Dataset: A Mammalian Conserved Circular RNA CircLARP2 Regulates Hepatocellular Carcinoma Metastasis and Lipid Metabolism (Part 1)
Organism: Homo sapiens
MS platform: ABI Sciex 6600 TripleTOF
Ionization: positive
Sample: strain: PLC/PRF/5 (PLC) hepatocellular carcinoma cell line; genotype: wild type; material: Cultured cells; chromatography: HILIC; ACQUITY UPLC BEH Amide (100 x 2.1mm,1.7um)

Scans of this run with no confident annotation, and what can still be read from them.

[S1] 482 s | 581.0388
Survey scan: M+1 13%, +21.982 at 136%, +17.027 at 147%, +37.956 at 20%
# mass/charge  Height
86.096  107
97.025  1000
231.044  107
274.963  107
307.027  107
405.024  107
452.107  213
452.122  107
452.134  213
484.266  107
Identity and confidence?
Best ion formula, uncertain: C15H23N2O18P2+. Some main peaks are unassigned, so the spectrum may be mixed.

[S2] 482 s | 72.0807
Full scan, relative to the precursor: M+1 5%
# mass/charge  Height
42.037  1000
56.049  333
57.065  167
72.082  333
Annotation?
Best ion formula, uncertain: C4H10N+. May be an in-source fragment. Some main peaks are unassigned, so the spectrum may be mixed.

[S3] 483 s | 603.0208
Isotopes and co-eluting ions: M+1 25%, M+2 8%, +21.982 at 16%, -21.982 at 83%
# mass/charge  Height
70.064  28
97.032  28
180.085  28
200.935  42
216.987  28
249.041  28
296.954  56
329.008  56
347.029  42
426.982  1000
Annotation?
Tentatively Uridine 5'-diphosphoglucuronic acid, O=C(O)C1OC(OP(=O)(O)OP(=O)(O)OCC2OC(n3ccc(=O)[nH]c3=O)C(O)C2O)C(O)C(O)C1O or a related isomer (C15H22N2O18P2, [M+Na]+). Likely class: Pyrimidine nucleotides.
Possible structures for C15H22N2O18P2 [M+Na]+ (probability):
  Uridine 5'-diphosphoglucuronic acid, O=C(O)C1OC(OP(=O)(O)OP(=O)(O)OCC2OC(n3ccc(=O)[nH]c3=O)C(O)C2O)C(O)C(O)C1O: 50%
  O=CC(O)C(O)C(O)C(O)C(=O)OP(=O)(OCC1OC(n2ccc(=O)[nH]c2=O)C(O)C1O)OP(=O)(O)O: 5%
  O=C(OP(=O)(OCC1OC(n2ccc(=O)[nH]c2=O)C(O)C1O)OP(=O)(O)O)C1OC(O)C(O)C(O)C1O: 4%
  O=C(OC1C(COP(=O)(O)OP(=O)(O)O)OC(n2ccc(=O)[nH]c2=O)C1O)C(=O)C(O)C(O)C(O)CO: 4%
  O=C(O)C1OC(n2c(=O)ccn(C3OC(COP(=O)(O)OP(=O)(O)O)C(O)C3O)c2=O)C(O)C(O)C1O (in silico): 3%
  not listed: 34%
